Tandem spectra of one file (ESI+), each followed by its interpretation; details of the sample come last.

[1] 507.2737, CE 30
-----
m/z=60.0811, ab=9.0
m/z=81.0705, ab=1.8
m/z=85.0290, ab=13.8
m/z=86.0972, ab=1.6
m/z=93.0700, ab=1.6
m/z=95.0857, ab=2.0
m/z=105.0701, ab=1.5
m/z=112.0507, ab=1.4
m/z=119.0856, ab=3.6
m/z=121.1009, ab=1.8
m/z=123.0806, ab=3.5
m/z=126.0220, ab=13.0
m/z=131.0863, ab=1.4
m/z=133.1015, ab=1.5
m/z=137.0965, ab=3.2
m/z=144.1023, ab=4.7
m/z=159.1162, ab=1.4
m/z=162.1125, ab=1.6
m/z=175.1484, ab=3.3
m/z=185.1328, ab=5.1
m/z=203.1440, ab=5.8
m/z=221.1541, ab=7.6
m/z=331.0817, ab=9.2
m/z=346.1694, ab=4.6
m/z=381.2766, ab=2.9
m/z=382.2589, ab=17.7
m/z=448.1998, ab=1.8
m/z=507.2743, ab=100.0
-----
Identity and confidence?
Ion C23H43N2O8S+, likely [M+H]+ of C23H42N2O8S; structure open. Eluted at 4.3 min.
Annotated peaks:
507.2743: C23H43N2O8S+ precursor
448.1998: C20H34NO8S+ (loss of C3H9N)
382.2589: C21H36NO5+
346.1694: C16H28NO5S+
221.1541: C14H21O2+
203.1440: C14H19O+
185.1328: C14H17+
175.1484: C13H19+
162.1125: C7H16NO3+
159.1162: C12H15+
144.1023: C7H14NO2+
137.0965: C9H13O+
133.1015: C10H13+
131.0863: C10H11+
126.0220: C2H8NO3S+
123.0806: C8H11O+
121.1009: C9H13+
119.0856: C9H11+
105.0701: C8H9+
95.0857: C7H11+
93.0700: C7H9+
86.0972: C5H12N+
85.0290: C4H5O2+
81.0705: C6H9+
60.0811: C3H10N+
Ranked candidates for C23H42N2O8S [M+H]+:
C[N+](C)(C)CC(CC(=O)[O-])OC(=O)CCCCCCCC=CCCCC(=O)NCCS(=O)(=O)O (in silico) (0.11)
not listed (0.89)

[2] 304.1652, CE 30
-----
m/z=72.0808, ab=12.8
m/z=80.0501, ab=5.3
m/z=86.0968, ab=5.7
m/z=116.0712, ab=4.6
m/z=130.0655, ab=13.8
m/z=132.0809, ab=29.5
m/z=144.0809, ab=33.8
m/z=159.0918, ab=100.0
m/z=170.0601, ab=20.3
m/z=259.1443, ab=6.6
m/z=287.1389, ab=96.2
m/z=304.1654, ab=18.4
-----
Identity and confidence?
[M+H]+ of C16H21N3O3; probably tryptophylvaline, CC(C)C(NC(=O)C(N)Cc1c[nH]c2ccccc12)C(=O)O or a near isomer. Eluted at 3.9 min.
Annotated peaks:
304.1654: C16H22N3O3+ precursor
287.1389: C16H19N2O3+ (loss of NH3)
259.1443: C15H19N2O2+ (loss of CH3NO)
170.0601: C11H8NO+
159.0918: C10H11N2+
144.0809: C10H10N+
132.0809: C9H10N+
130.0655: C9H8N+
116.0712: C5H10NO2+
86.0968: C5H12N+
80.0501: C5H6N+
72.0808: C4H10N+
Ranked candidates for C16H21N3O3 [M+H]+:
tryptophylvaline, CC(C)C(NC(=O)C(N)Cc1c[nH]c2ccccc12)C(=O)O (0.74)
not listed (0.26)

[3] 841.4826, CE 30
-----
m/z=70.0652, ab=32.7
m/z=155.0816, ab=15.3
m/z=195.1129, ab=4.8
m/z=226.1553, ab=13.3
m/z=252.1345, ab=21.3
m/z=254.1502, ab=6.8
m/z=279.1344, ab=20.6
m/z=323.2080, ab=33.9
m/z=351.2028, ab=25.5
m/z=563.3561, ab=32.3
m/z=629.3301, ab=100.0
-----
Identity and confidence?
Ion C42H65N8O10+, likely [M+H]+ of C42H64N8O10; structure open. Eluted at 5.3 min.
Annotated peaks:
629.3301: C31H45N6O8+
563.3561: C28H47N6O6+
351.2028: C17H27N4O4+
323.2080: C16H27N4O3+
279.1344: C14H19N2O4+
254.1502: C12H20N3O3+
252.1345: C12H18N3O3+
226.1553: C11H20N3O2+
195.1129: C10H15N2O2+
155.0816: C7H11N2O2+
70.0652: C4H8N+

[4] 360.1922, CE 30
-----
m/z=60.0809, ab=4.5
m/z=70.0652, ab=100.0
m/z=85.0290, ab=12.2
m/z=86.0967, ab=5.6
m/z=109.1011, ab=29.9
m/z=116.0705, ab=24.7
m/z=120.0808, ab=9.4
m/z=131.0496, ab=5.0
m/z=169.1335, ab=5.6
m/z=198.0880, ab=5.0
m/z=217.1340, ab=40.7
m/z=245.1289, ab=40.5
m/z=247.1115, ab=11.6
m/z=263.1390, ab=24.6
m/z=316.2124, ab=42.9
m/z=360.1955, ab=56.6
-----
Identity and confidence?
Low-mass fragments fit 169.1335 C9H17N2O+, 120.0808 C8H10N+, 116.0705 C5H10NO2+, 109.1011 C8H13+, 86.0967 C5H12N+, 85.0290 C4H5O2+, 70.0652 C4H8N+. Formula: undetermined. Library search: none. Eluted at 4.5 min.

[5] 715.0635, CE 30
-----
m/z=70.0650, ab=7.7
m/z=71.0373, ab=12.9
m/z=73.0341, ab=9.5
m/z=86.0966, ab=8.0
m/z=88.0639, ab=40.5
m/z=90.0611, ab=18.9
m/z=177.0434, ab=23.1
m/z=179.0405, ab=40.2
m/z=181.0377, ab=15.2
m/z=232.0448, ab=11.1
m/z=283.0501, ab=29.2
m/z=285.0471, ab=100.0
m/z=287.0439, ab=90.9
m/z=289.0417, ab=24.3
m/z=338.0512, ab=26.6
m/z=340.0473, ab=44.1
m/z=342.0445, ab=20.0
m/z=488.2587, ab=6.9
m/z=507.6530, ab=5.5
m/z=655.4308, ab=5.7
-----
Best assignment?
Low-mass fragments fit 86.0966 C5H12N+, 70.0650 C4H8N+. Formula: undetermined. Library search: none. Eluted at 4.5 min.

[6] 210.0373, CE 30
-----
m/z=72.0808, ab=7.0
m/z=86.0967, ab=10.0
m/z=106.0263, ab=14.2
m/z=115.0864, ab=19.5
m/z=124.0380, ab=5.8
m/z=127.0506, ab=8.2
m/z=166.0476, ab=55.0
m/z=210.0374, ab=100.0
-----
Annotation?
Mass differences fit CO2 to 166.0476, C3H2O3 to 124.0380. Formula: undetermined. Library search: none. Eluted at 5.3 min.

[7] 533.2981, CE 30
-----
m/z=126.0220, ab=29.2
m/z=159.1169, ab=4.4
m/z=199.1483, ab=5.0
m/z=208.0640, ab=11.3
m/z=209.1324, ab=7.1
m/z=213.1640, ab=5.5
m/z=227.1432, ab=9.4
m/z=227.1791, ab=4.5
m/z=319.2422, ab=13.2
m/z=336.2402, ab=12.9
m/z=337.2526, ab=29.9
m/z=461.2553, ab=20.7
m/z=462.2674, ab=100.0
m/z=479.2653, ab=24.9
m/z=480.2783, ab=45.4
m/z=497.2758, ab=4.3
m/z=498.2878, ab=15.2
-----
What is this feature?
Best ion formula, uncertain: C26H46NO8S+. The selected precursor is its M+1 isotope peak. The spectrum may be mixed. Eluted at 4.6 min.

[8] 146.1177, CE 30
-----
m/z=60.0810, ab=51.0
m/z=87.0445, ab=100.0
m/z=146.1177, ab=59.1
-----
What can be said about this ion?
Tentatively Deoxycarnitine, C[N+](C)(C)CCCC(=O)O (C7H16NO2, [M]+). Eluted at 5.0 min.
Annotated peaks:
146.1177: C7H16NO2+ precursor
87.0445: C4H7O2+ (loss of C3H9N)
60.0810: C3H10N+ (loss of C4H6O2)
Ranked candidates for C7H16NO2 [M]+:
Deoxycarnitine, C[N+](C)(C)CCCC(=O)O (0.67)
Acetylcholine, CC(=O)OCC[N+](C)(C)C (0.16)
not listed (0.17)

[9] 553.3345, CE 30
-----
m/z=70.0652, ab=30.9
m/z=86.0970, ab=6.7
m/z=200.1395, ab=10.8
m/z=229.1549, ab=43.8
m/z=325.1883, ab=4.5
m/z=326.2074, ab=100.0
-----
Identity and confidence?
[M+H]+ of C26H44N6O7; a weak lead is CCC(C)C(NC(=O)C(N)CC(N)=O)C(=O)N1CCCC1C(=O)N1CCCC1C(=O)NC(CC(C)C)C(=O)O or something close to it. Likely class: Polypeptides. Eluted at 5.0 min.
Annotated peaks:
326.2074: C16H28N3O4+
229.1549: C11H21N2O3+
200.1395: C9H18N3O2+
86.0970: C5H12N+
70.0652: C4H8N+
Ranked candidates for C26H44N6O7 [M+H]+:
CCC(C)C(NC(=O)C(N)CC(N)=O)C(=O)N1CCCC1C(=O)N1CCCC1C(=O)NC(CC(C)C)C(=O)O (0.30)
CCC(C)C(NC(=O)C1CCCN1C(=O)C1CCCN1C(=O)C(NC(=O)C(N)CC(N)=O)C(C)CC)C(=O)O (in silico) (0.10)
not listed (0.60)

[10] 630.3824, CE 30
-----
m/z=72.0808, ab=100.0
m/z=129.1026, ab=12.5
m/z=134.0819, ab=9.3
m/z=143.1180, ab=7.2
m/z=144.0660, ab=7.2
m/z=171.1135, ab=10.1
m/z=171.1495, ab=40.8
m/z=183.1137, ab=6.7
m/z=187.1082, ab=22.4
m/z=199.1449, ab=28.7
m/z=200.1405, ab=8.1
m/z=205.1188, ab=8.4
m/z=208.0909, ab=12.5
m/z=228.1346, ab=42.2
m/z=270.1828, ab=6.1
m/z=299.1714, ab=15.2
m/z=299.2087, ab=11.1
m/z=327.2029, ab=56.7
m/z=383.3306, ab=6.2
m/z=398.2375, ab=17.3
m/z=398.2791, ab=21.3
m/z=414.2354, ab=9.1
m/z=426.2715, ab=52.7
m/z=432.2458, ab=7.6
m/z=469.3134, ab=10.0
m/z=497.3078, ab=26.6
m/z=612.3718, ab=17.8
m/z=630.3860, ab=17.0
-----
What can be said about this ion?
Mass differences fit H2O to 612.3718. Low-mass fragments fit 171.1495 C9H19N2O+, 171.1135 C8H15N2O2+, 144.0660 C6H10NO3+, 143.1180 C7H15N2O+, 129.1026 C6H13N2O+, 72.0808 C4H10N+. Formula: undetermined. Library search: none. Eluted at 4.3 min.

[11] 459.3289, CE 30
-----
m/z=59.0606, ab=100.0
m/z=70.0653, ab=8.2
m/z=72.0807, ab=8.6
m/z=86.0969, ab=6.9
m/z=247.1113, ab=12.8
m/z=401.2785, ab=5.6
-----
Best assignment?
Candidate ion formulas, none certain: C21H43N6O5+ 0.88. If right, neutral C21H42N6O5, [M+H]+. If C21H43N6O5+: fragments: 86.0969 C5H12N+, 72.0807 C4H10N+, 70.0653 C4H8N+, 59.0606 C2H7N2+. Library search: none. Eluted at 4.1 min.

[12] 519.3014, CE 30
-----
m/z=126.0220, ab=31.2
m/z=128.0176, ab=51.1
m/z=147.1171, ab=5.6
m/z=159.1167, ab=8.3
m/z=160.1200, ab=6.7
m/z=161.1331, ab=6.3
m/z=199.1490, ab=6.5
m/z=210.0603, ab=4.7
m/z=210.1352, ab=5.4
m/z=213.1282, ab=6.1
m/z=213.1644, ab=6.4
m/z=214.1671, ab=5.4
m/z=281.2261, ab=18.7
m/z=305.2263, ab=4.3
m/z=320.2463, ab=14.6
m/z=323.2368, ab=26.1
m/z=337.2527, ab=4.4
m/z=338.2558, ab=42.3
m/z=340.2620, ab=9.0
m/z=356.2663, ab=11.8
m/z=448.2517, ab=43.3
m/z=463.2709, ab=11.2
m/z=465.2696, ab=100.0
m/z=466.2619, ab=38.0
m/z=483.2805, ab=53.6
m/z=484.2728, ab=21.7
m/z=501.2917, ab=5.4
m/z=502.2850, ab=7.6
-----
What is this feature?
Mass differences fit 2 H2O to 483.2805, 3 H2O to 465.2696. Low-mass fragments fit 161.1331 C12H17+, 159.1167 C12H15+, 147.1171 C11H15+. Formula: undetermined. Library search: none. The spectrum may be mixed. Eluted at 4.0 min.

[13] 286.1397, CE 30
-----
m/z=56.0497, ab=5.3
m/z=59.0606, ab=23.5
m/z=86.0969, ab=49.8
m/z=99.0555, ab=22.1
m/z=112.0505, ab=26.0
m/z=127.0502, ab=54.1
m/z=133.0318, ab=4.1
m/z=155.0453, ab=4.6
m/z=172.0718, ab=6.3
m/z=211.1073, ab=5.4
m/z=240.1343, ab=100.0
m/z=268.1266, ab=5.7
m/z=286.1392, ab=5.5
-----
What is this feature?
The ion is C12H20N3O5+. Likely class: Carboxylic acids and derivatives. This scan alone may not settle the call. Eluted at 4.1 min.
Annotated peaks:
286.1392: C12H20N3O5+ precursor
240.1343: C11H18N3O3+ (loss of CH2O2)
211.1073: C10H15N2O3+ (loss of C2H5NO2)
172.0718: C6H10N3O3+
155.0453: C6H7N2O3+
127.0502: C5H7N2O2+
112.0505: C4H6N3O+
99.0555: C4H7N2O+
86.0969: C5H12N+
59.0606: C2H7N2+
56.0497: C3H6N+

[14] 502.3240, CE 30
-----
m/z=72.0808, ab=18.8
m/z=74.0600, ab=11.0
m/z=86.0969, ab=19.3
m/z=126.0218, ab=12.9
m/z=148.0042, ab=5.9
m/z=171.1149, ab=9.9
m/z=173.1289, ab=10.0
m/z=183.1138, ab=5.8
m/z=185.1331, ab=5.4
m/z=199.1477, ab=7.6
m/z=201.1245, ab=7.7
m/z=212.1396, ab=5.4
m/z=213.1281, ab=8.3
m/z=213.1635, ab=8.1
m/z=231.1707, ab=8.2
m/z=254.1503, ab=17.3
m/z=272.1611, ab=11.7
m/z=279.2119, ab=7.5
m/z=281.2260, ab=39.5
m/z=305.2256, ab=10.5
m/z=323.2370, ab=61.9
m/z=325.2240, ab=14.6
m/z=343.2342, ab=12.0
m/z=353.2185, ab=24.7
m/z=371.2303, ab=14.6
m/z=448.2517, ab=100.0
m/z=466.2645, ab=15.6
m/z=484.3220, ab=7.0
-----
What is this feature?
Ion C23H44N5O7+, likely [M+H]+ of C23H43N5O7; structure open. Likely class: Polypeptides. Eluted at 4.0 min.
Annotated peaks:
371.2303: C19H33NO6+•
353.2185: C17H29N4O4+
343.2342: C16H31N4O4+
325.2240: C16H29N4O3+
272.1611: C12H22N3O4+
254.1503: C12H20N3O3+
231.1707: C11H23N2O3+
213.1635: C16H21+
213.1281: C15H17O+
212.1396: C10H18N3O2+
201.1245: C9H17N2O3+
199.1477: C15H19+
185.1331: C14H17+
183.1138: C9H15N2O2+
173.1289: C8H17N2O2+
86.0969: C5H12N+
74.0600: C3H8NO+
72.0808: C4H10N+

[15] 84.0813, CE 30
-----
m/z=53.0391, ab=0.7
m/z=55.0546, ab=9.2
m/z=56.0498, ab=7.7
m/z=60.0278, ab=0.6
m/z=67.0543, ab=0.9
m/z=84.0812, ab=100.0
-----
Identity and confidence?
Mass differences fit NH3 to 67.0543, C2H4 to 56.0498. Low-mass fragments fit 67.0543 C5H7+, 56.0498 C3H6N+, 55.0546 C4H7+, 53.0391 C4H5+. Formula: undetermined. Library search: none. Eluted at 4.3 min.

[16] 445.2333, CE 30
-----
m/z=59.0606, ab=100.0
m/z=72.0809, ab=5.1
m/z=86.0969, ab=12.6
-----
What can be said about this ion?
Low-mass fragments fit 86.0969 C5H12N+, 72.0809 C4H10N+, 59.0606 C2H7N2+. Formula: undetermined. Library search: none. Eluted at 4.1 min.

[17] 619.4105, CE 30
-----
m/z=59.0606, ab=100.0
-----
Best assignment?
Low-mass fragments fit 59.0606 C2H7N2+. Candidate ion formulas, none certain: C38H55N2O5+ 0.68. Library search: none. Eluted at 4.0 min.

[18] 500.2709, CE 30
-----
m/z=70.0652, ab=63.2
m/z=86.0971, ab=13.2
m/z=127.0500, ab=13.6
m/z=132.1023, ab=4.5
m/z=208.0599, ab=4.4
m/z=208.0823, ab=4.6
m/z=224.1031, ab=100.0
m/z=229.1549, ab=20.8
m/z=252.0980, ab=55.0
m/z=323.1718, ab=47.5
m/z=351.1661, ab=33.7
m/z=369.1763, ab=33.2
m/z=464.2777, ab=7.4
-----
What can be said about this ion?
Best ion formula, uncertain: C22H38N5O8+. The call may need more than this one scan. Eluted at 5.0 min.
Annotated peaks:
369.1763: C16H25N4O6+
351.1661: C16H23N4O5+
323.1718: C15H23N4O4+
252.0980: C11H14N3O4+
229.1549: C11H21N2O3+
224.1031: C10H14N3O3+
208.0599: C10H10NO4+
132.1023: C6H14NO2+
127.0500: C5H7N2O2+
86.0971: C5H12N+
70.0652: C4H8N+

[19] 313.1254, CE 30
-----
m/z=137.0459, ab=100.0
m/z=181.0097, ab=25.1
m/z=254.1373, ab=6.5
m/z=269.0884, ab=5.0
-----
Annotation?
Low-mass fragments fit 137.0459 C5H5N4O+. Candidate ion formulas, none certain: C11H25N2O4S2+ 0.29; C11H17N6O5+ 0.16. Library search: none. Eluted at 4.4 min.

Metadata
Mass spectrometer: Thermo Q Exactive HF hybrid Orbitrap
Preparation in this study: Intestinal content lysed in acetonitrile/methanol/ammonium bicarbonate, protein precipitated with methanol, MTBE liquid-liquid extraction, hydrophilic phase analysed by HILIC ( XBridge BEH Amide) on Q Exactive HF, positive mode.
Run type: pooled QC
Run details: chromatography: HILIC; XBridge BEH Amide (100 x 2.1mm,2.5um); material: Feces
Title: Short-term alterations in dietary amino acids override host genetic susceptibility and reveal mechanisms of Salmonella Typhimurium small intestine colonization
